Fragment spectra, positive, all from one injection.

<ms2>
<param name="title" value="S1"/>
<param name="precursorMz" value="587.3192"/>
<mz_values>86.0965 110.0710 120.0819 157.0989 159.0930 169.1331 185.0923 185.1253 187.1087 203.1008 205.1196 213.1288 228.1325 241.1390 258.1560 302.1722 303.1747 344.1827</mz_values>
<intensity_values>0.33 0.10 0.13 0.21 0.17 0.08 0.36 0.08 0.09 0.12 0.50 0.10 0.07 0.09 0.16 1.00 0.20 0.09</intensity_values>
<ann>"C5H12N+" "C5H8N3+" "" "" "" "C9H17N2O+" "C8H13N2O3+" "" "" "" "C9H13N6+" "" "" "C8H21N2O6+" "C10H20N5O3+" "" "" ""</ann>
</ms2>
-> C29H43N6O7+; most likely C29H42N6O7 as [M+H]+. No structure assigned. Likely class: Polypeptides. A better scan would help confirm this. (p = 0.82). RT 2.7 min.

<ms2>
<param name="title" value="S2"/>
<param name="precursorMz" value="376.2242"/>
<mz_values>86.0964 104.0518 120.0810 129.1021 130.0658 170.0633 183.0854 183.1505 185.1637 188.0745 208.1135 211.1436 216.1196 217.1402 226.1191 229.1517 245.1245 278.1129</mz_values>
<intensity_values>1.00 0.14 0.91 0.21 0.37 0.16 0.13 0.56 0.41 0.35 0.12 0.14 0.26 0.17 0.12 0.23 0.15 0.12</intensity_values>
<ann>"C5H12N+" "" "C8H10N+" "C6H13N2O+" "C9H8N+" "" "" "" "C10H21N2O+" "" "" "C11H19N2O2+" "" "" "C10H16N3O3+" "" "" "C13H16N3O4+ (loss of C7H14)"</ann>
</ms2>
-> Best ion formula, uncertain: C20H30N3O4+. (p = 0.53). RT 2.7 min.

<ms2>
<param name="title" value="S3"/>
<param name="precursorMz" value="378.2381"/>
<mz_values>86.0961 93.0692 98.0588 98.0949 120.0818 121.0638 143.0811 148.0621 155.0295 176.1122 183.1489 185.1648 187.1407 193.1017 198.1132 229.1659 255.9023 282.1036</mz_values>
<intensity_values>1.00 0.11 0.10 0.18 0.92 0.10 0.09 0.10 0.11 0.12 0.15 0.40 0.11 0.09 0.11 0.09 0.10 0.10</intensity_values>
<ann>"C5H12N+" "C7H9+" "" "" "" "C8H9O+" "C6H11N2O2+" "C8H8N2O+•" "" "" "C10H19N2O+" "C10H21N2O+" "" "C15H13+" "C10H16NO3+" "" "" ""</ann>
</ms2>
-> Best ion formula, uncertain: C20H32N3O4+. (p = 0.53). RT 2.7 min.
Structure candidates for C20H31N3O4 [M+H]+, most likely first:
Ile-Val-Phe, CCC(C)C(N)C(=O)NC(C(=O)NC(Cc1ccccc1)C(=O)O)C(C)C 7%
Val-Ile-Phe, CCC(C)C(NC(=O)C(N)C(C)C)C(=O)NC(Cc1ccccc1)C(=O)O 7%
Leu-Val-Phe, CC(C)CC(N)C(=O)NC(C(=O)NC(Cc1ccccc1)C(=O)O)C(C)C 6%
not listed 80%

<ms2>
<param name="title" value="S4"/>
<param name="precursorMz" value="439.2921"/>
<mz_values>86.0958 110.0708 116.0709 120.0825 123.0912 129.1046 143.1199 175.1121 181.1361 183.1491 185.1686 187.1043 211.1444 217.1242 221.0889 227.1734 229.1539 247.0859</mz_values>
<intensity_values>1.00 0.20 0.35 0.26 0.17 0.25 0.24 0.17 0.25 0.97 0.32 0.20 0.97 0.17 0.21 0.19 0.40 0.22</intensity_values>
<ann>"C5H12N+" "C5H8N3+" "C5H10NO2+" "" "C7H11N2+" "" "" "C12H15O+" "" "C10H19N2O+" "" "" "C11H19N2O2+" "" "C6H13N4O5+" "" "C11H21N2O3+" ""</ann>
</ms2>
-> Best ion formula, uncertain: C22H39N4O5+. (p = 0.80). RT 2.7 min.

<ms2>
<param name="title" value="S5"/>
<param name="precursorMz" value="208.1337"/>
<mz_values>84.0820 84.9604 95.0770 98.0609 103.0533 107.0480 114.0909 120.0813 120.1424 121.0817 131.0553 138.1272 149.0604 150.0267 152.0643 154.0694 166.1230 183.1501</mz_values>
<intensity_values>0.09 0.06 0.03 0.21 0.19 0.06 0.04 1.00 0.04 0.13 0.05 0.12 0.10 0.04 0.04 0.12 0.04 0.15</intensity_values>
<ann>"" "" "" "C5H8NO+" "C8H7+" "" "C6H12NO+ (loss of C6H6O)" "C8H10N+ (loss of C4H8O2)" "" "" "" "C9H16N+ (loss of C3H2O2)" "C9H9O2+ (loss of C3H9N)" "" "" "" "" ""</ann>
</ms2>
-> Ion formula C12H18NO2+; adduct and structure open. A better scan would help confirm this. (p = 0.98). RT 2.7 min.

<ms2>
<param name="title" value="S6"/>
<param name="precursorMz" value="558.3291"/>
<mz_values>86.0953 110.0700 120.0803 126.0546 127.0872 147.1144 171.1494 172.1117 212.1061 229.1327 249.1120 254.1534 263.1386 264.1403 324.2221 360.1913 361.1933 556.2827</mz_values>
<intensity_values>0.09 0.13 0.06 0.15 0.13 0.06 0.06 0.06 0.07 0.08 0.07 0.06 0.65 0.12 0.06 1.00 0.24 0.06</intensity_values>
<ann>"" "" "C8H10N+" "C6H8NO2+" "C6H11N2O+" "" "C9H19N2O+" "C12H14N+" "C14H14NO+" "C14H17N2O+" "" "C17H20NO+" "C14H19N2O3+" "" "C12H30N5O5+" "C19H26N3O4+" "" ""</ann>
</ms2>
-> Best ion formula, uncertain: C29H44N5O6+. (p = 0.80). RT 2.7 min.

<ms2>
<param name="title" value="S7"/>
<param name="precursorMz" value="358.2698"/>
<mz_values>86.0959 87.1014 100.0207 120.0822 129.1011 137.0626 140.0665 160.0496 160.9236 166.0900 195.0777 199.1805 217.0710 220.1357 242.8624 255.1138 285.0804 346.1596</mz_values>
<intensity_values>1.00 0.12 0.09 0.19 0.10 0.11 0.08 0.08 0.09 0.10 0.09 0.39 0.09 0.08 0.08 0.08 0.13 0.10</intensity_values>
<ann>"C5H12N+" "" "" "" "" "" "" "" "" "" "" "C11H23N2O+" "" "" "" "" "" ""</ann>
</ms2>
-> Best ion formula, uncertain: C18H36N3O4+. (p = 0.59). RT 2.8 min.
Structure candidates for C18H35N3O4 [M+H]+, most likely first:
Leu-leu-leu, CC(C)CC(N)C(=O)NC(CC(C)C)C(=O)NC(CC(C)C)C(=O)O 17%
Ile-Ile-Ile, CCC(C)C(N)C(=O)NC(C(=O)NC(C(=O)O)C(C)CC)C(C)CC 8%
Leu-Leu-Ile, CCC(C)C(NC(=O)C(CC(C)C)NC(=O)C(N)CC(C)C)C(=O)O 5%
Leu-Ile-Ile, CCC(C)C(NC(=O)C(NC(=O)C(N)CC(C)C)C(C)CC)C(=O)O 5%
Leu-Ile-Leu, CCC(C)C(NC(=O)C(N)CC(C)C)C(=O)NC(CC(C)C)C(=O)O 4%
not listed 61%

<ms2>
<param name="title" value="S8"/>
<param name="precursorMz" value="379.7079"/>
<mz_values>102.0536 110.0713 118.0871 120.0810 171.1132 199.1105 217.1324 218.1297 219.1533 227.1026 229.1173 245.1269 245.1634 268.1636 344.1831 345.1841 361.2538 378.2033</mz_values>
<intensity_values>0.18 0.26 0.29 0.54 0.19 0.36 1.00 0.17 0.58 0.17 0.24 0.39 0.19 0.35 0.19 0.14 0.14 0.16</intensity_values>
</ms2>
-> Fragments with one fitting formula: 120.0810 C8H10N+, 118.0871 C5H12NO2+. Often a marker: 120.0810 (phenylalanine immonium); isomers are possible. RT 2.8 min.

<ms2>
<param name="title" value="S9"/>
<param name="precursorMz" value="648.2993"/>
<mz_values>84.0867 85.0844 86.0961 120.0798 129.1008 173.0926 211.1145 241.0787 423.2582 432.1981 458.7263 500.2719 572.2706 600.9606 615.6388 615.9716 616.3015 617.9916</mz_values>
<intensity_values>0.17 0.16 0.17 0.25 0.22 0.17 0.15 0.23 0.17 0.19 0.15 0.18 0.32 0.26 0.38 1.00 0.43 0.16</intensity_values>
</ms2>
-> Fragments with one fitting formula: 120.0798 C8H10N+, 86.0961 C5H12N+. Often a marker: 120.0798 (phenylalanine immonium), 86.0961 (leucine or isoleucine immonium); isomers are possible. RT 2.8 min.

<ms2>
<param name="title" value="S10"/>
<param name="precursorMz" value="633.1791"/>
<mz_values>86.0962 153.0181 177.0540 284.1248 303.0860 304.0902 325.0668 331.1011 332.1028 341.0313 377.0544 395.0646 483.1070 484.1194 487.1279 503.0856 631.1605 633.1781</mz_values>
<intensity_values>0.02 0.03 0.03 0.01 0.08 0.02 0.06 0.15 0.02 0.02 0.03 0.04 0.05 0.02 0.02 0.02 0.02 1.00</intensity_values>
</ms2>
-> Fragments with one fitting formula: 86.0962 C5H12N+. RT 2.9 min.

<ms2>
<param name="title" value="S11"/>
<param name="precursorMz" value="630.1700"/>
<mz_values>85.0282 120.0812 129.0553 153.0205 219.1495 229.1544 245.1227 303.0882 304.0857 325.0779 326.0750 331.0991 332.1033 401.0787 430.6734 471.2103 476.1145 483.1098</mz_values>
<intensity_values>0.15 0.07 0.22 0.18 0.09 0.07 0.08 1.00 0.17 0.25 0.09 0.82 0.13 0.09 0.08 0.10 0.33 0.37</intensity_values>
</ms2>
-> Fragments with one fitting formula: 129.0553 C6H9O3+, 120.0812 C8H10N+, 85.0282 C4H5O2+. RT 2.9 min.

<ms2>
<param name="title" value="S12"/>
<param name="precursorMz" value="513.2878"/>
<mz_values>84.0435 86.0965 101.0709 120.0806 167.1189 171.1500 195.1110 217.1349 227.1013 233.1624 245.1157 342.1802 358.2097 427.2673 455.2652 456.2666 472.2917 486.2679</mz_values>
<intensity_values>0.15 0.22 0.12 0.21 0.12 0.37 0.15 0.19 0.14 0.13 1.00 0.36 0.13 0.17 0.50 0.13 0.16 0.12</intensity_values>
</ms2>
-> Fragments with one fitting formula: 171.1500 C9H19N2O+, 120.0806 C8H10N+, 101.0709 C4H9N2O+, 86.0965 C5H12N+, 84.0435 C4H6NO+. Often a marker: 120.0806 (phenylalanine immonium), 86.0965 (leucine or isoleucine immonium), 84.0435 (glutamate or glutamine fragment); isomers are possible. RT 2.9 min.

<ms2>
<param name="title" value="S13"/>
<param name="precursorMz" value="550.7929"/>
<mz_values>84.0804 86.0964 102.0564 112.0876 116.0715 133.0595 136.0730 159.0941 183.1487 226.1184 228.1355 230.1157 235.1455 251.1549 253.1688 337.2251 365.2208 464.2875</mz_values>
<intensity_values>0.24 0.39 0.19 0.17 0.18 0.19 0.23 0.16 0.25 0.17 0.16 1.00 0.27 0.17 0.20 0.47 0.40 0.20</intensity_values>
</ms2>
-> Fragments with one fitting formula: 116.0715 C5H10NO2+, 86.0964 C5H12N+, 84.0804 C5H10N+. Often a marker: 86.0964 (leucine or isoleucine immonium), 84.0804 (lysine or pipecolate immonium); isomers are possible. RT 2.9 min.

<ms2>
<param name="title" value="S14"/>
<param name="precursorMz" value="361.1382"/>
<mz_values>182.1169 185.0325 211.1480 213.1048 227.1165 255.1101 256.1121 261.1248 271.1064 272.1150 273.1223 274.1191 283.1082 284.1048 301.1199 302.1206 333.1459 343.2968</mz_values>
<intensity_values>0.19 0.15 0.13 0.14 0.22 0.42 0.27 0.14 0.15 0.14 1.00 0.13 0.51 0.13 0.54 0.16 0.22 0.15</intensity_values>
<ann>"C10H16NO2+" "C7H7NO5+•" "C16H19+" "" "C14H15N2O+" "C12H17NO5+•" "" "" "C15H15N2O3+ (loss of C3H6O3)" "C15H16N2O3+•" "C15H17N2O3+ (loss of C3H4O3)" "C16H18O4+•" "C16H15N2O3+ (loss of C2H6O3)" "C17H16O4+•" "" "" "C17H21N2O5+ (loss of CO)" ""</ann>
</ms2>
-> Best ion formula, uncertain: C18H21N2O6+. A better scan would help confirm this. (p = 0.77). RT 3.0 min.

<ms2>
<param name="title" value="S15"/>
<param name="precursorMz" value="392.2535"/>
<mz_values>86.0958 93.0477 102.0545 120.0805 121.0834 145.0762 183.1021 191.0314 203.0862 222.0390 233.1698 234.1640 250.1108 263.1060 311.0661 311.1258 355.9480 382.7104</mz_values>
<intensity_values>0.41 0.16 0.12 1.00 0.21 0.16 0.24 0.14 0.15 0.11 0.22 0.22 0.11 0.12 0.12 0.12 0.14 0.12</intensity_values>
<ann>"C5H12N+" "" "C4H8NO2+" "C8H10N+" "" "C9H9N2+" "C10H15O3+" "C8H5N3O3+•" "C16H11+" "" "" "" "" "" "" "" "" ""</ann>
</ms2>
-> Best ion formula, uncertain: C21H34N3O4+. (p = 0.63). RT 3.0 min.
Structure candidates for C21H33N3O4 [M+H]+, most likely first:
Ile-Phe-Leu, CCC(C)C(N)C(=O)NC(Cc1ccccc1)C(=O)NC(CC(C)C)C(=O)O 14%
Leu-Phe-Leu, CC(C)CC(N)C(=O)NC(Cc1ccccc1)C(=O)NC(CC(C)C)C(=O)O 10%
Leu-Leu-Phe, CC(C)CC(N)C(=O)NC(CC(C)C)C(=O)NC(Cc1ccccc1)C(=O)O 6%
Ile-Phe-Ile, CCC(C)C(N)C(=O)NC(Cc1ccccc1)C(=O)NC(C(=O)O)C(C)CC 4%
Leu-Phe-Ile, CCC(C)C(NC(=O)C(Cc1ccccc1)NC(=O)C(N)CC(C)C)C(=O)O 4%
not listed 62%

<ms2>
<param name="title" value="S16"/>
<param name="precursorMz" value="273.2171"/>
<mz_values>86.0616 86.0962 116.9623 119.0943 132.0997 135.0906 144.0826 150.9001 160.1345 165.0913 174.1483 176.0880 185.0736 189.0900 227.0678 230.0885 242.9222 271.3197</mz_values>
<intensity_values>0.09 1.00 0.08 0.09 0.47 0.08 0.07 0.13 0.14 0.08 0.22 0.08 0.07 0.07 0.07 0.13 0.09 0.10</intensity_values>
<ann>"" "C5H12N+" "" "" "" "C8H11N2+" "" "" "" "" "C9H20NO2+ (loss of C5H9NO)" "" "" "" "" "" "" ""</ann>
</ms2>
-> Best ion formula, uncertain: C14H29N2O3+. (p = 0.59). RT 3.0 min.
Structure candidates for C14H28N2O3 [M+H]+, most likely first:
2-(heptylcarbamoylamino)-4-methylpentanoic acid, CCCCCCCNC(=O)NC(CC(C)C)C(=O)O 15%
2-(heptan-2-ylcarbamoylamino)-4-methylpentanoic acid, CCCCCC(C)NC(=O)NC(CC(C)C)C(=O)O 10%
not listed 75%

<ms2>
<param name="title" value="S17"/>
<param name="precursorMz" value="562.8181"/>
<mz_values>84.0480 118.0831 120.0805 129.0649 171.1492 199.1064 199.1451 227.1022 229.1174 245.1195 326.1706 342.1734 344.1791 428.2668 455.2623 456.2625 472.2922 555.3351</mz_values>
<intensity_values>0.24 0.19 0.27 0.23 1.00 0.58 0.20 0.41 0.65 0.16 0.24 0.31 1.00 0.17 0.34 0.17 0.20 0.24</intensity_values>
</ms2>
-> Fragments with one fitting formula: 129.0649 C5H9N2O2+, 120.0805 C8H10N+. Often a marker: 120.0805 (phenylalanine immonium); isomers are possible. RT 3.1 min.

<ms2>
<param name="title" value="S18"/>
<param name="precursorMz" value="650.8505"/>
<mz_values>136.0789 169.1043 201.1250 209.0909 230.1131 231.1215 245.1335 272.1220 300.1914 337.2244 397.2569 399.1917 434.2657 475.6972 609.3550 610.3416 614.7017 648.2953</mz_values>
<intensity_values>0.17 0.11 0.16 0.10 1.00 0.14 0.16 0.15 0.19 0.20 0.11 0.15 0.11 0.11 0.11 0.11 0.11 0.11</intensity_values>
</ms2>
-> No annotation. RT 3.1 min.

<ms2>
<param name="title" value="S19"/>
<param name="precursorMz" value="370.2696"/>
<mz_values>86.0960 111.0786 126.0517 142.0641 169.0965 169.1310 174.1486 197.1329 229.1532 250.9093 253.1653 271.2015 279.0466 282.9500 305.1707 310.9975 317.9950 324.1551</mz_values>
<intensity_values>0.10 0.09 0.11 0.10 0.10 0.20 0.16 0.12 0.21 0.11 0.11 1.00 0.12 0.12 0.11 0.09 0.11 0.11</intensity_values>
<ann>"C5H12N+" "" "" "C10H8N+" "C8H13N2O2+" "" "C9H20NO2+" "C15H17+" "C11H21N2O3+" "" "" "C14H27N2O3+ (loss of C5H9NO)" "" "" "" "" "" ""</ann>
</ms2>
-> Best ion formula, uncertain: C19H36N3O4+. (p = 0.53). RT 3.1 min.

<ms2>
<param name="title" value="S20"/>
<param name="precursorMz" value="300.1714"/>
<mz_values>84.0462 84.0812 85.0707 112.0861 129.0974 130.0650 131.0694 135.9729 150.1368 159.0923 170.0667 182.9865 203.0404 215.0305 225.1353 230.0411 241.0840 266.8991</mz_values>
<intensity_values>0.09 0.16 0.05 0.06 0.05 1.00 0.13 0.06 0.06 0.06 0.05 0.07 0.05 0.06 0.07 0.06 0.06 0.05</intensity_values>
<ann>"" "C5H10N+" "" "C5H10N3+" "" "C9H8N+" "" "" "" "C10H11N2+" "" "" "" "" "" "" "" ""</ann>
</ms2>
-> C17H22N3O2+; most likely C17H21N3O2 as [M+H]+. No structure assigned. (p = 0.80). RT 3.2 min.

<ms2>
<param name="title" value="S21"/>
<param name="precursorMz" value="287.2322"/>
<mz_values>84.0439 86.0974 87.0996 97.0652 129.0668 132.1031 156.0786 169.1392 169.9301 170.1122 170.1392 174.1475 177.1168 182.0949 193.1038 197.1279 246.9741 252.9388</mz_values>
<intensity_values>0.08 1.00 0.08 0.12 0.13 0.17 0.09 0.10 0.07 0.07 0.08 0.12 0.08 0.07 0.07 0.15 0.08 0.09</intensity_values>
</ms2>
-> Best ion formula, uncertain: C15H31N2O3+. RT 3.3 min.

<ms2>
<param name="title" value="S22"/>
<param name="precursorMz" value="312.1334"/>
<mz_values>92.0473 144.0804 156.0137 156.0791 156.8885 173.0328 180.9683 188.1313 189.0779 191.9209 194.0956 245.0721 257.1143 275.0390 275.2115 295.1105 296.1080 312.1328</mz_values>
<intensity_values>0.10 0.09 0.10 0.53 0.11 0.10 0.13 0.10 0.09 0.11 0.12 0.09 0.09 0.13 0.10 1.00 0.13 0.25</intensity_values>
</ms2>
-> Ion formula C17H18N3O3+; adduct and structure open. A better scan would help confirm this. RT 3.4 min.

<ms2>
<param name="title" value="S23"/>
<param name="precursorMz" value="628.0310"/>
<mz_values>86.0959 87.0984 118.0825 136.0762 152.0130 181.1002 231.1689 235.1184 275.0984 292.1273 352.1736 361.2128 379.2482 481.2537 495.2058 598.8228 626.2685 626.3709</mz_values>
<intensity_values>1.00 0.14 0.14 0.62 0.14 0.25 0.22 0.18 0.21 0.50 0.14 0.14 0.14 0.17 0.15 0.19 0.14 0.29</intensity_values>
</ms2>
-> Fragments with one fitting formula: 136.0762 C8H10NO+, 86.0959 C5H12N+. Often a marker: 136.0762 (tyrosine immonium), 86.0959 (leucine or isoleucine immonium); isomers are possible. RT 3.4 min.

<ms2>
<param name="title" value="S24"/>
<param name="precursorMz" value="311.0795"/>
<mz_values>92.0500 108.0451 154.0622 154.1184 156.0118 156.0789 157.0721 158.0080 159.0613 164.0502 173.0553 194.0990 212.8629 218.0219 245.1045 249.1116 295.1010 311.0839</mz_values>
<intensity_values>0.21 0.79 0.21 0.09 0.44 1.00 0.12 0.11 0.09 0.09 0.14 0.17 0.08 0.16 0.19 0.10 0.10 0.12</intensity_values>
<ann>"C6H6N+" "C6H6NO+" "C8H10O3+•" "" "C6H6NO2S+" "" "C5H9N4O2+" "" "" "" "C6H9N2O4+" "" "" "C6H8N3O4S+ (loss of C6H7N)" "C12H13N4O2+ (loss of H2O2S)" "C12H15N3O3+•" "" "precursor"</ann>
</ms2>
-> Tentatively Sulfadimethoxine, COc1cc(NS(=O)(=O)c2ccc(N)cc2)nc(OC)n1 (C12H14N4O4S, [M+H]+). (p = 0.56). RT 3.4 min.
Structure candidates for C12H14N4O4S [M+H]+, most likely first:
Sulfadimethoxine, COc1cc(NS(=O)(=O)c2ccc(N)cc2)nc(OC)n1 56%
Sulfadoxine, COc1ncnc(NS(=O)(=O)c2ccc(N)cc2)c1OC 10%
sulphamoprine, COc1cc(OC)nc(NS(=O)(=O)c2ccc(N)cc2)n1 7%
not listed 27%

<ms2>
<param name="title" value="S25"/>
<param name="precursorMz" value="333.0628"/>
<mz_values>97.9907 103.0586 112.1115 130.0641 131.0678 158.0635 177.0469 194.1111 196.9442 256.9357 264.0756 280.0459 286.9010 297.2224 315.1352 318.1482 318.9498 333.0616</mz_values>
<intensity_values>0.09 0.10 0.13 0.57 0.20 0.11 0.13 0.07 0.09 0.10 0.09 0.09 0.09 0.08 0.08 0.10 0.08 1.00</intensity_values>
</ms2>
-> Ion formula C12H14N4NaO4S+; adduct and structure open. This ion alone may not settle the call. RT 3.4 min.

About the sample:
Species: Propionibacterium humerusii
Instrument: maXis
Preparation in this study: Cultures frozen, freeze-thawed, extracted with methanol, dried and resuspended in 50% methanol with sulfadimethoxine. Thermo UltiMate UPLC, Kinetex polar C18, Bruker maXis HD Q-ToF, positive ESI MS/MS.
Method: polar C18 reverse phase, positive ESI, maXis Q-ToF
Material: bacterial culture
Strain: Propionibacterium acnes HL037PA2
Medium: fecal culture medium with bile salts
Time: 72 h anaerobic incubation
Extract: methanol
Study: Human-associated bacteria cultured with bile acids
